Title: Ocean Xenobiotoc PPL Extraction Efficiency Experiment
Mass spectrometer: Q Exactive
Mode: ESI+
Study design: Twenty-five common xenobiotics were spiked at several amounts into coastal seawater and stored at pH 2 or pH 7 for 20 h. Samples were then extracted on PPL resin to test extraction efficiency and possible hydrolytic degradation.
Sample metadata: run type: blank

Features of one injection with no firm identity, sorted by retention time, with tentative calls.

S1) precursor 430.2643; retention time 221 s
87.0446[999] C4H7O2+
89.0602[606] C4H9O2+
95.0494[44] C6H7O+
99.0443[24]
103.0394[671] C4H7O3+
103.0756[40] C5H11O2+
113.0601[143] C6H9O2+
117.0913[29]
131.0703[193] C6H11O3+
133.0860[483] C6H13O3+
147.0650[86] C6H11O4+
157.0505[22]
157.0864[35]
161.0447[31]
163.0964[43] C7H15O4+
175.0963[133] C8H15O4+
177.1120[173] C8H17O4+
191.0917[49] C8H15O5+
207.1229[24]
219.1229[73] C10H19O5+
221.1384[24]
235.1178[60] C10H19O6+
239.1489[35]
279.1435[25]
283.1760[32]
339.2014[37]
385.2066[250] C16H33O10+
430.2642[111] C18H40NO10+ precursor
Call: Ion C18H40NO10+, likely [M+NH4]+ of C18H36O10; structure open. Estimated probability 0.82.
Structure candidates for C18H36O10 [M+NH4]+, most likely first: CCOC(=O)COCCOCCOCCOCCOCCOCCOCCO: 0.11 | COC(=O)CCOCCOCCOCCOCCOCCOCCOCCO: 0.06 | other: 0.83

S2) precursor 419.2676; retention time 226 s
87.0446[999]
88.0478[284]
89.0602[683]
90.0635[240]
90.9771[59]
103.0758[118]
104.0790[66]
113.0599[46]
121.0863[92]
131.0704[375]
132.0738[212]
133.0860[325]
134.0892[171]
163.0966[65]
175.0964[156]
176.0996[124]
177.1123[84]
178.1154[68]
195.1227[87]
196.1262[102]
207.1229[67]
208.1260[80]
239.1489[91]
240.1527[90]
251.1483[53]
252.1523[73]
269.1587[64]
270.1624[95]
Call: Low-mass fragments fit 133.0860 C6H13O3+, 131.0704 C6H11O3+, 121.0863 C5H13O3+, 103.0758 C5H11O2+, 89.0602 C4H9O2+, 87.0446 C4H7O2+. Commonly read as 133.0860 (polyethylene glycol unit), 89.0602 (polyethylene glycol unit), though other structures fit.

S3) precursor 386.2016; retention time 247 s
87.0446[566] C4H7O2+
89.0602[548] C4H9O2+
95.0496[25]
99.0449[35]
103.0394[395] C4H7O3+
103.0754[40] C5H11O2+
113.0599[52] C6H9O2+
117.0549[58] C5H9O3+
131.0340[999] C5H7O4+
131.0702[159] C6H11O3+
133.0860[380] C6H13O3+
140.0682[20]
147.0651[29]
175.0961[79] C8H15O4+
177.1118[91] C8H17O4+
205.1073[22]
207.1228[22]
219.1228[73] C10H19O5+
221.1386[25]
232.9280[28]
235.1180[34]
239.1501[37]
245.1386[31]
283.1746[83]
341.1810[90] C14H29O9+
369.1757[119] C15H29O10+
Call: Ion C15H32NO10+, likely [M+NH4]+ of C15H28O10; structure open. Estimated probability 0.89.

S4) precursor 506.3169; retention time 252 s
87.0446[999] C4H7O2+
89.0602[800] C4H9O2+
103.0393[143] C4H7O3+
103.0758[130] C5H11O2+
104.0427[32]
105.0434[25]
107.0705[31]
113.0600[80] C6H9O2+
121.0861[72] C5H13O3+
131.0703[340] C6H11O3+
133.0859[598] C6H13O3+
157.0857[25]
163.0963[45] C7H15O4+
175.0965[167] C8H15O4+
177.1122[122] C8H17O4+
195.1229[40] C8H19O5+
207.1229[85] C9H19O5+
209.1389[27]
219.1225[34]
221.1383[25]
239.1488[115] C10H23O6+
251.1484[27]
283.1750[125] C12H27O7+
295.1746[37]
327.2014[32]
339.2007[22]
Call: Tentative composition C21H48NO12+. Estimated probability 0.69.
Structure candidates for C21H44O12 [M+NH4]+, most likely first: OCCOCCOCC(COCCOCCO)(COCCOCCO)COCCOCCO: 0.10 | COC(O)COCCOCCOCCOCCOCCOCCOCCOCCOCCO: 0.05 | other: 0.85

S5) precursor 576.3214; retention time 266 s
87.0446[302] C4H7O2+
89.0603[362] C4H9O2+
99.0445[34]
102.9536[21]
103.0394[999] C4H7O3+
103.0758[96] C5H11O2+
105.0500[21]
113.0604[28]
131.0706[98] C6H11O3+
133.0861[218] C6H13O3+
147.0651[111] C6H11O4+
147.1021[36]
149.8168[24]
163.0962[36]
175.0974[36]
177.1121[89] C8H17O4+
191.0918[55] C8H15O5+
207.1230[63] C9H19O5+
235.1181[70] C10H19O6+
279.1446[24]
473.2622[36]
531.2658[36]
539.7133[24]
576.3210[134] C24H50NO14+ precursor
Call: Ion C24H50NO14+, likely [M+NH4]+ of C24H46O14; structure open. Likely class: Carboxylic acids and derivatives. Estimated probability 0.83.
Structure candidates for C24H46O14 [M+NH4]+, most likely first: COC(=O)CCOCCOCCOCCOCCOCCOCCOCCOCCOCCOCC(=O)O: 0.27 | O=CCOCCOCCOCCOCCOCCOCCOCCOCCOCCOCCOCC(=O)O: 0.14 | CC(=O)OCCOCCOCCOCCOCCOCCOCCOCCOCCOCCOCC(=O)O: 0.14 | COC(=O)COCCOCCOCCOCCOCCOCCOCCOCCOCCOCC(=O)OC: 0.04 | other: 0.41

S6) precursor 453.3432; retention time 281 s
83.0860[28] C6H11+
87.0446[45] C4H7O2+
89.0602[110]
90.0635[14]
99.0444[16] C5H7O2+
100.1125[298] C6H14N+
111.0446[35] C6H7O2+
127.0867[19] C6H11N2O+
128.0707[28] C6H10NO2+
133.0860[52]
139.0860[33] C7H11N2O+
140.0704[17] C7H10NO2+
182.1539[80] C11H20NO+
182.1904[26] C12H24N+
183.1933[23]
192.1383[15] C12H18NO+
209.1647[284] C12H21N2O+
210.1488[248] C12H20NO2+
226.1914[91] C12H24N3O+
227.1761[21] C12H23N2O2+
228.1598[21] C12H22NO3+
326.2807[56] C18H36N3O2+
335.2440[20] C18H31N4O2+
336.2279[87] C18H30N3O3+
343.3082[15] C18H39N4O2+
417.3216[23]
435.3323[345]
453.3431[999] C24H45N4O4+ precursor
Call: The ion is C24H45N4O4+. Likely class: Lactams. Estimated probability 1.00.

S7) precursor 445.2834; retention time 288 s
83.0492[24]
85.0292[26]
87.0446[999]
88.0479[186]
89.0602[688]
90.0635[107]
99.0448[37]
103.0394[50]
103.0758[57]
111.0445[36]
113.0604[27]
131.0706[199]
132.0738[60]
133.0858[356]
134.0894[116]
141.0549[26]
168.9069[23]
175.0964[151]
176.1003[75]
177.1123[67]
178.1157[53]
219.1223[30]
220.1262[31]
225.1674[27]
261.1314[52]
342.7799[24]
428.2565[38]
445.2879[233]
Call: Ion C19H42NO10+, likely [M+NH4]+ of C19H38O10; structure open. The selected precursor is its M+1 isotope peak. Estimated probability 0.83.

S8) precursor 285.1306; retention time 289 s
97.0655[159] C6H9O+
109.0651[80] C7H9O+
111.0444[58] C6H7O2+
111.0805[76] C7H11O+
113.0601[84] C6H9O2+
115.0756[67] C6H11O2+
119.0494[74] C8H7O+
121.0650[147] C8H9O+
123.0418[250] C5H8NaO2+
123.0806[135]
125.0600[70] C7H9O2+
137.0582[108] C6H10NaO2+
137.0964[63] C9H13O+
139.0753[130] C8H11O2+
156.0114[56]
161.0961[95] C11H13O+
165.0911[84] C10H13O2+
167.0704[63] C9H11O3+
179.1070[57] C11H15O2+
197.0787[308] C8H14NaO4+
197.1154[57] C9H18NaO3+
211.0946[102] C9H16NaO4+
221.1297[61]
239.1254[115] C11H20NaO4+
249.1124[64]
253.1545[77]
267.1215[84] C12H20NaO5+
285.1307[999] C12H22NaO6+ precursor
Call: Tentative composition C12H22NaO6+. A better scan would help confirm this. Estimated probability 0.65.

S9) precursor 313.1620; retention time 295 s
80.0238[27]
84.9603[33]
87.0446[28] C4H7O2+
95.0472[39] C4H8NaO+
97.0653[39] C6H9O+
109.0648[40] C7H9O+
113.0598[33] C6H9O2+
123.0417[144] C5H8NaO2+
123.0807[57]
125.0597[48] C7H9O2+
137.0580[46] C6H10NaO2+
138.0653[78]
139.0751[30] C8H11O2+
174.9001[34]
179.0696[24]
181.0834[419] C8H14NaO3+
183.0628[344] C7H12NaO4+
189.1281[23] C13H17O+
192.9104[64]
195.0990[89] C9H16NaO3+
220.9052[43]
237.1115[24]
248.9004[114]
255.1207[94] C11H20NaO5+
259.1320[24]
266.9114[35]
295.1515[47] C14H24NaO5+
313.1616[999] C14H26NaO6+ precursor
Call: Ion C14H26NaO6+, likely [M+Na]+ of C14H26O6; structure open. Estimated probability 0.71.

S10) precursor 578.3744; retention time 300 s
87.0446[377] C4H7O2+
89.0602[999] C4H9O2+
103.0758[976] C5H11O2+
117.0914[49] C6H13O2+
118.0303[31]
131.0705[95] C6H11O3+
133.0860[714] C6H13O3+
147.1017[327] C7H15O3+
175.0967[58] C8H15O4+
177.1127[141] C8H17O4+
195.0820[30]
561.3468[61]
573.5588[31]
Call: [M+NH4]+ of C25H52O13, probably COCCOCCOCCOCCOCCOCCOCCOCCOCCOCCOCCOCCO. Likely class: Organooxygen compounds. Estimated probability 0.70.
Structure candidates for C25H52O13 [M+NH4]+, most likely first: COCCOCCOCCOCCOCCOCCOCCOCCOCCOCCOCCOCCO: 0.70 | other: 0.30

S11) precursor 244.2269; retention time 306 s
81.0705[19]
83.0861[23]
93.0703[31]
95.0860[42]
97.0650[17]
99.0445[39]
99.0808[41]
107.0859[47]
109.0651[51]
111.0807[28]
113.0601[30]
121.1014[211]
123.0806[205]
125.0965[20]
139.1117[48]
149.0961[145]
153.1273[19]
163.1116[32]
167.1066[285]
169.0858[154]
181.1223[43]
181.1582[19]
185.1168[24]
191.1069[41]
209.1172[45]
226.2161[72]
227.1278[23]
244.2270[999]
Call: Tentative composition C14H30NO2+.

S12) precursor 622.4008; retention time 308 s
75.0405[26]
83.0669[22]
87.0447[287] C4H7O2+
89.0602[999] C4H9O2+
103.0758[947] C5H11O2+
106.0037[29]
113.0598[37]
117.0914[90] C6H13O2+
131.0704[47] C6H11O3+
133.0859[551] C6H13O3+
147.1017[332] C7H15O3+
175.0972[33]
177.1119[166] C8H17O4+
399.9324[27]
513.3870[28]
513.7832[29]
515.3855[29]
605.3704[64]
605.5353[36]
Call: Tentatively COCCOCCOCCOCCOCCOCCOCCOCCOCCOCCOCCOCCOCCO (C27H56O14, [M+NH4]+). Likely class: Organooxygen compounds. Estimated probability 0.64.
Structure candidates for C27H56O14 [M+NH4]+, most likely first: COCCOCCOCCOCCOCCOCCOCCOCCOCCOCCOCCOCCOCCO: 0.64 | other: 0.36

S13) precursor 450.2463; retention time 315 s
87.0446[69] C4H7O2+
89.0602[999] C4H9O2+
107.0261[849] C4H8ClO+
117.0910[22]
123.0807[24]
131.0705[21]
133.0860[705] C6H13O3+
151.0520[645] C6H12ClO2+
177.1122[164] C8H17O4+
195.0782[362] C8H16ClO3+
221.1385[21]
239.1043[62] C10H20ClO4+
345.1662[22]
389.1926[26]
433.2197[254] C18H38ClO9+
Call: [M+NH4]+ of C18H37ClO9, probably OCCOCCOCCOCCOCCOCCOCCOCCOCCCl. Likely class: Organooxygen compounds. Estimated probability 0.77.
Structure candidates for C18H37ClO9 [M+NH4]+, most likely first: OCCOCCOCCOCCOCCOCCOCCOCCOCCCl: 0.77 | other: 0.23

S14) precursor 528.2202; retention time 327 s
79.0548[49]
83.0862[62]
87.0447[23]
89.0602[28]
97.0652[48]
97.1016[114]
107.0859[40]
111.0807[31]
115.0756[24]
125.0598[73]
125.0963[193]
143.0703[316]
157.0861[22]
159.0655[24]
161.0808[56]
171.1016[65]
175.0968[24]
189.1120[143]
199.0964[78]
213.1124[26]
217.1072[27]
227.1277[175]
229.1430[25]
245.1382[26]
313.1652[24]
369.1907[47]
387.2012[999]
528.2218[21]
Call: Tentative formulas, best first: C21H39NO12P+, score 0.50; C26H35NNaO9+, score 0.10. Under C21H39NO12P+: peaks explained: 387.2012 C19H31O8+, 369.1907 C19H29O7+, 227.1277 C12H19O4+, 199.0964 C10H15O4+, 189.1120 C9H17O4+, 171.1016 C9H15O3+, 161.0808 C7H13O4+, 143.0703 C7H11O3+, 125.0963 C8H13O+, 125.0598 C7H9O2+, 107.0859 C8H11+, 97.1016 C7H13+, 97.0652 C6H9O+, 83.0862 C6H11+, 79.0548 C6H7+.

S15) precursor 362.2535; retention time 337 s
81.0705[58] C6H9+
87.0446[41] C4H7O2+
89.0603[47] C4H9O2+
93.0705[39]
95.0861[77] C7H11+
97.0653[258] C6H9O+
99.0445[78] C5H7O2+
101.0603[54] C5H9O2+
107.0860[60] C8H11+
109.0651[109] C7H9O+
111.0447[33]
111.0807[59] C7H11O+
113.0600[60] C6H9O2+
121.1012[41] C9H13+
123.0808[116]
125.0598[57] C7H9O2+
127.0756[32]
135.0806[32]
135.1169[64] C10H15+
137.0967[41] C9H13O+
141.0912[47] C8H13O2+
151.0756[40]
163.1119[33]
169.0861[46] C9H13O3+
239.1270[35]
243.1589[999] C13H23O4+
321.1290[46]
362.2574[217] C18H36NO6+ precursor
Call: Tentative composition C18H36NO6+. Estimated probability 0.60.

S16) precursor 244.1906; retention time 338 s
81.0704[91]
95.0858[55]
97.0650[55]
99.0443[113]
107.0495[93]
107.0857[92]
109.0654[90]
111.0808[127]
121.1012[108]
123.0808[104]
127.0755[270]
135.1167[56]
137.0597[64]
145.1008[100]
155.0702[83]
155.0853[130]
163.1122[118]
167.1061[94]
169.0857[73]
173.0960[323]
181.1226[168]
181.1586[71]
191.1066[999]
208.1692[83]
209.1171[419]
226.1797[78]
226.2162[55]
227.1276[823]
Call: Tentative composition C13H26NO3+. This spectrum alone may not be enough to confirm it. Some main peaks are unassigned, so the spectrum may be mixed.

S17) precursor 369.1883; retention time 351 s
89.0600[37] C4H9O2+
95.0861[35] C7H11+
97.0653[38] C6H9O+
123.0418[463] C5H8NaO2+
123.0809[70]
125.0595[46] C7H9O2+
126.0916[35]
137.0574[140] C6H10NaO2+
137.0961[31] C9H13O+
139.0759[53] C8H11O2+
157.1225[43] C9H17O2+
158.1259[56]
179.0684[63] C8H12NaO3+
179.1049[34] C9H16NaO2+
181.0835[380] C8H14NaO3+
195.0998[79] C9H16NaO3+
197.0790[89] C8H14NaO4+
211.0943[32] C9H16NaO4+
221.1153[36] C11H18NaO3+
223.0957[53]
237.1105[89] C11H18NaO4+
251.1256[39] C12H20NaO4+
295.1164[61] C13H20NaO6+
295.1521[262] C14H24NaO5+
309.1664[52]
311.1465[294] C14H24NaO6+
351.1773[62]
369.1882[999] C17H30NaO7+ precursor
Call: Ion C17H30NaO7+, likely [M+Na]+ of C17H30O7; structure open. Estimated probability 0.75.

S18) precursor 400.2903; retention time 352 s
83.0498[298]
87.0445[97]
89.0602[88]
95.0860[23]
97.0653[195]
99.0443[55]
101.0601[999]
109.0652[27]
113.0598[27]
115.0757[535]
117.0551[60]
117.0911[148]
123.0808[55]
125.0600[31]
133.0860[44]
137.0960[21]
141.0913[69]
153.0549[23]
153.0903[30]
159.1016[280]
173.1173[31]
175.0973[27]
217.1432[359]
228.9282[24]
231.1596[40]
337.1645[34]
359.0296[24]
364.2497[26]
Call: Low-mass fragments fit 159.1016 C8H15O3+, 141.0913 C8H13O2+, 117.0911 C6H13O2+, 117.0551 C5H9O3+, 115.0757 C6H11O2+, 101.0601 C5H9O2+, 99.0443 C5H7O2+, 97.0653 C6H9O+, 89.0602 C4H9O2+, 87.0445 C4H7O2+, 83.0498 C5H7O+.

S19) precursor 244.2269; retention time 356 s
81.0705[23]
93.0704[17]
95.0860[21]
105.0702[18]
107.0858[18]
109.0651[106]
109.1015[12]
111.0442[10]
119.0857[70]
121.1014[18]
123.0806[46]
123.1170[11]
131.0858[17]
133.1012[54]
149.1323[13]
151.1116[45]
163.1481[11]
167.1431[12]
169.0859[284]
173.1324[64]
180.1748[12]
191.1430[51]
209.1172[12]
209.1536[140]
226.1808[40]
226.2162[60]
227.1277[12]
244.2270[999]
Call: Tentative composition C14H30NO2+.
